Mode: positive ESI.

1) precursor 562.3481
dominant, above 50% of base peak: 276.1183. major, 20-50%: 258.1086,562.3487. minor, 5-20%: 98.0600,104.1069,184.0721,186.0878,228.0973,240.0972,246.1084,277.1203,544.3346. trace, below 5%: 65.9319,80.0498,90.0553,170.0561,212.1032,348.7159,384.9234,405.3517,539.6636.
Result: Tentative formulas, best first: C30H48N3O7+ (80% of fragment height). If right, neutral C30H47N3O7, [M+H]+. If C30H48N3O7+: peaks explained: 276.1183 C10H18N3O6+, 258.1086 C10H16N3O5+, 246.1084 C9H16N3O5+, 240.0972 C10H14N3O4+, 228.0973 C9H14N3O4+, 186.0878 C7H12N3O3+, 184.0721 C7H10N3O3+, 170.0561 C6H8N3O3+, 104.1069 C5H14NO+, 98.0600 C5H8NO+. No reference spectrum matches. It comes off at 374 s.

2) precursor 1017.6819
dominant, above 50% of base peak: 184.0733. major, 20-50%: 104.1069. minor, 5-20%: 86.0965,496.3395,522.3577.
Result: By mass alone: 104.1069 C5H14NO+, 86.0965 C5H12N+. No confident formula. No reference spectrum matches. It comes off at 379 s.

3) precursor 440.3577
dominant, above 50% of base peak: 89.0597 [C4H9O2+]. major, 20-50%: 71.0858 [C5H11+],85.1012 [C6H13+],133.0858 [C6H13O3+]. minor, 5-20%: 57.0703 [C4H9+],177.1121 [C8H17O4+],229.2162 [C14H29O2+],283.1744 [C12H27O7+ loss of C10H23N],423.3316 [C22H47O7+ loss of NH3]. trace, below 5%: 73.0650 [C4H9O+],99.1168,117.0909.
Result: [M+NH4]+ of C22H46O7; a weak lead is CCCCCCCCCCOCCOCCOCCOCCOCCOCCO or something close to it. Class: Organooxygen compounds. It comes off at 381 s.
Possible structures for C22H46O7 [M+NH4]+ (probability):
  CCCCCCCCCCOCCOCCOCCOCCOCCOCCO 64%
  CC(C)CCCCCCCOCCOCCOCCOCCOCCOCCO 6%
  other 30%

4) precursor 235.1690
dominant, above 50% of base peak: 235.1692 [C15H23O2+ precursor]. major, 20-50%: 179.1066 [C11H15O2+ from *c1cc(C=O)cc(C(C)(C)C)c1O]. minor, 5-20%: 57.0703 [C4H9+ from *C(C)(C)C]. trace, below 5%: 99.9867,123.0439 [C7H7O2+ loss of C8H16],152.9467,170.9579,180.1099.
Result: [M+H]+ of C15H22O2, probably 3,5-Ditert-butyl-4-hydroxybenzaldehyde, CC(C)(C)c1cc(C=O)cc(C(C)(C)C)c1O. It comes off at 382 s.
Possible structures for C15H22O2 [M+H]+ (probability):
  3,5-Ditert-butyl-4-hydroxybenzaldehyde, CC(C)(C)c1cc(C=O)cc(C(C)(C)C)c1O 76%
  3,5-Di-tert-butylsalicylaldehyde, CC(C)(C)c1cc(C=O)c(O)c(C(C)(C)C)c1 6%
  other 18%

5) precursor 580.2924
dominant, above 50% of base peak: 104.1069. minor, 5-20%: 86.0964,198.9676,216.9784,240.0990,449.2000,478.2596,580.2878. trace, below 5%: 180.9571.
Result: By mass alone: 104.1069 C5H14NO+, 86.0964 C5H12N+. No confident formula. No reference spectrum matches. It comes off at 371 s.

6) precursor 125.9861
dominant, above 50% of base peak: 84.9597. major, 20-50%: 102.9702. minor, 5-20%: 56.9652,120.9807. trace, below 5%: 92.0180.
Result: Likely calcium adduct ion: CaC3H4NO2+. It comes off at 379 s.

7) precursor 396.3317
dominant, above 50% of base peak: 89.0597 [C4H9O2+]. major, 20-50%: 57.0703 [C4H9+],71.0858 [C5H11+],85.1012 [C6H13+],133.0859 [C6H13O3+],379.3055 [C20H43O6+ loss of NH3]. minor, 5-20%: 177.1122 [C8H17O4+],229.2162,239.1488 [C10H23O6+ loss of C10H23N]. trace, below 5%: 73.0650 [C4H9O+],83.0856,132.0767,141.1636,151.0965,380.3093.
Result: [M+NH4]+ of C20H42O6; a weak lead is 2-[2-[2-[2-(2-decoxyethoxy)ethoxy]ethoxy]ethoxy]ethanol, CCCCCCCCCCOCCOCCOCCOCCOCCO or something close to it. Class: Organooxygen compounds. It comes off at 381 s.
Possible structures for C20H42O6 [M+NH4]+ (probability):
  2-[2-[2-[2-(2-decoxyethoxy)ethoxy]ethoxy]ethoxy]ethanol, CCCCCCCCCCOCCOCCOCCOCCOCCO 53%
  CCCCC(C)CCCCOCCOCCOCCOCCOCCO 6%
  CCCCCCC(C)CCOCCOCCOCCOCCOCCO 5%
  CC(C)CCCCCCCOCCOCCOCCOCCOCCO 4%
  CCCCCC(C)CCCOCCOCCOCCOCCOCCO 4%
  other 28%

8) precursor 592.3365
dominant, above 50% of base peak: 104.1070 [C5H14NO+]. major, 20-50%: 533.2642 [C27H43NaO7P+ loss of C3H9N]. minor, 5-20%: 86.0965 [C5H12N+],146.9818 [C2H5NaO4P+]. trace, below 5%: 534.2698,592.3336 [C30H52NNaO7P+ precursor].
Result: A weak lead: LPC 22:5, C30H52NO7P, [M+Na]+. It comes off at 372 s.

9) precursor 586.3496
dominant, above 50% of base peak: 104.1069 [C5H14NO+]. major, 20-50%: 459.2481,518.3218. minor, 5-20%: 86.0965 [C5H12N+],146.9817,276.1186,313.2731 [C19H37O3+],437.2029. trace, below 5%: 105.1104,258.1082,460.2513,519.3242,586.3505 [C30H53NO8P+ precursor].
Result: Tentative composition C30H53NO8P+. Another ion of the same compound would help confirm this. It comes off at 374 s.

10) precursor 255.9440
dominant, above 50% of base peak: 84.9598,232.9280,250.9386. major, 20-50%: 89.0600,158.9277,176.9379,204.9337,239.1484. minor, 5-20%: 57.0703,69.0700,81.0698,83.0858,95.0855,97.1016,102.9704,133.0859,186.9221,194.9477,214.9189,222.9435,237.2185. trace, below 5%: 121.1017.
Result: Reads as inorganic or metal-containing ion. It comes off at 372 s.

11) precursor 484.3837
dominant, above 50% of base peak: 89.0597 [C4H9O2+]. major, 20-50%: 71.0858 [C5H11+],85.1013 [C6H13+],133.0858 [C6H13O3+]. minor, 5-20%: 57.0703 [C4H9+],73.0650 [C4H9O+],117.0908 [C6H13O2+],177.1120 [C8H17O4+],229.2162 [C14H29O2+],327.2012 [C14H31O8+ loss of C10H23N],467.3581 [C24H51O8+ loss of NH3]. trace, below 5%: 83.0857,273.2409,447.3464.
Result: [M+NH4]+ of C24H50O8; a weak lead is CCCCCCCCCCOCCOCCOCCOCCOCCOCCOCCO or something close to it. It comes off at 382 s.
Possible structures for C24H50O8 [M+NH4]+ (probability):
  CCCCCCCCCCOCCOCCOCCOCCOCCOCCOCCO 68%
  other 32%

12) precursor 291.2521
dominant, above 50% of base peak: 89.0597. major, 20-50%: 57.0703 [C4H9+],71.0858 [C5H11+],85.1012 [C6H13+],151.0965 [C6H15O4+ loss of C10H20]. minor, 5-20%: 107.0703 [C4H11O3+ loss of C12H24O],133.0858. trace, below 5%: 90.9767.
Result: [M+H]+ of C16H34O4; a weak lead is 2-[2-(2-decoxyethoxy)ethoxy]ethanol, CCCCCCCCCCOCCOCCOCCO or something close to it. Class: Organooxygen compounds. It comes off at 382 s.
Possible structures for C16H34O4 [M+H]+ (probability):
  2-[2-(2-decoxyethoxy)ethoxy]ethanol, CCCCCCCCCCOCCOCCOCCO 54%
  2-[2-(2-decan-2-yloxyethoxy)ethoxy]ethanol, CCCCCCCCC(C)OCCOCCOCCO 4%
  other 42%

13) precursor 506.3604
dominant, above 50% of base peak: 104.1070 [C5H14NO+]. major, 20-50%: 86.0965 [C5H12N+],184.0733 [C5H15NO4P+]. minor, 5-20%: 506.3612 [C26H53NO6P+ precursor]. trace, below 5%: 90.9767,113.0547,249.9178,364.8481.
Result: Likely the lipid LPC O-18:2 (C26H52NO6P, [M+H]+). It comes off at 373 s.

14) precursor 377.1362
dominant, above 50% of base peak: 83.0493 [C5H7O+],119.0491 [C8H7O+],219.1016 [C13H15O3+ loss of C8H7NaO2]. major, 20-50%: 377.1355 [C21H22NaO5+ precursor]. trace, below 5%: 91.0542,112.8807,288.7549,298.9493,313.2054.
Result: Tentative composition C21H22NaO5+. Class: Benzene and substituted derivatives. It comes off at 373 s.

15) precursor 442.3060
dominant, above 50% of base peak: 132.0767 [C4H10N3O2+]. major, 20-50%: 90.0549 [C3H8NO2+],442.3063 [C26H40N3O3+ precursor]. trace, below 5%: 114.0662.
Result: Tentative composition C26H40N3O3+. It comes off at 378 s.

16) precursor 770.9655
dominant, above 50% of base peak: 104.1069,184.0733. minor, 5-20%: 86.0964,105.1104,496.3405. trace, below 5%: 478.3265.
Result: By mass alone: 104.1069 C5H14NO+, 86.0964 C5H12N+. No confident formula. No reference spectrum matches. It comes off at 378 s.

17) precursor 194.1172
dominant, above 50% of base peak: 194.1175 [C11H16NO2+ precursor]. major, 20-50%: 135.0440 [C8H7O2+ loss of C3H9N]. minor, 5-20%: 58.0656 [C3H8N+ loss of C8H8O2]. trace, below 5%: 89.0598,107.0491 [C7H7O+ loss of C4H9NO],136.0473.
Result: [M]+ of C11H16NO2; best candidate, uncertain: (4-carboxyphenyl)methyl-trimethylazanium, C[N+](C)(C)Cc1ccc(C(=O)O)cc1. It comes off at 375 s.
Possible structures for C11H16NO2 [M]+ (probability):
  (4-carboxyphenyl)methyl-trimethylazanium, C[N+](C)(C)Cc1ccc(C(=O)O)cc1 58%
  (3-carboxyphenyl)methyl-trimethylazanium, C[N+](C)(C)Cc1cccc(C(=O)O)c1 6%
  other 36%

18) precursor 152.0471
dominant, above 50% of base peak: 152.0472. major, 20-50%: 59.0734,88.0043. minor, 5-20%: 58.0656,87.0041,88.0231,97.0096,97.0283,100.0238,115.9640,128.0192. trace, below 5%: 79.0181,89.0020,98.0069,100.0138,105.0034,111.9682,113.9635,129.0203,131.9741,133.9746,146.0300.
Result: By mass alone: 97.0283 C5H5O2+, 79.0181 C5H3O+, 58.0656 C3H8N+. No confident formula. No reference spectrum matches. It comes off at 372 s.

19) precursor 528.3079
dominant, above 50% of base peak: 62.0604 [C2H8NO+],104.1070 [C5H14NO+],387.2896 [C25H39O3+ loss of C2H8NO4P]. major, 20-50%: 67.0546 [C5H7+],79.0545 [C6H7+],81.0701 [C6H9+],91.0542 [C7H7+],93.0699 [C7H9+],95.0856 [C7H11+],98.9841 [H4O4P+],119.0857 [C9H11+],131.0859 [C10H11+],356.2946 [C24H38NO+ loss of C3H9O6P],469.2690. minor, 5-20%: 86.0962 [C5H12N+],105.0698 [C8H9+],107.0855 [C8H11+],109.1013 [C8H13+],133.1011 [C10H13+],145.1013 [C11H13+],173.0206 [C3H10O6P+],388.2927.
Result: A weak lead: LPE 22:5, C27H46NO7P, [M+H]+. It comes off at 371 s.

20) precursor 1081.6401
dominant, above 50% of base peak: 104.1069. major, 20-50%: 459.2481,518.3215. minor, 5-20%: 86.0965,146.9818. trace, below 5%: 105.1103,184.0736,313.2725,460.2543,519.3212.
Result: By mass alone: 104.1069 C5H14NO+, 86.0965 C5H12N+. No confident formula. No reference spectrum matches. It comes off at 375 s.

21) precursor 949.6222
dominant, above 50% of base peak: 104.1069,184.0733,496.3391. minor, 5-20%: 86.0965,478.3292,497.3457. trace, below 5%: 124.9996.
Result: By mass alone: 104.1069 C5H14NO+, 86.0965 C5H12N+. No confident formula. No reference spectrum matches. It comes off at 376 s.

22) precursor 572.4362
dominant, above 50% of base peak: 89.0597 [C4H9O2+]. major, 20-50%: 57.0703 [C4H9+],71.0858 [C5H11+],85.1012 [C6H13+],133.0858 [C6H13O3+]. minor, 5-20%: 73.0650 [C4H9O+],87.0440 [C4H7O2+],117.0910 [C6H13O2+],177.1121 [C8H17O4+],229.2160 [C14H29O2+]. trace, below 5%: 83.0856,185.1903,273.2422 [C16H33O3+],313.2737,447.3461,555.4101.
Result: [M+NH4]+ of C28H58O10; a weak lead is CCCCCCCCCCOCCOCCOCCOCCOCCOCCOCCOCCOCCO or something close to it. It comes off at 380 s.
Possible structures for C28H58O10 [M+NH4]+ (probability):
  CCCCCCCCCCOCCOCCOCCOCCOCCOCCOCCOCCOCCO 54%
  CC(C)CCCCCCCOCCOCCOCCOCCOCCOCCOCCOCCOCCO 4%
  other 42%
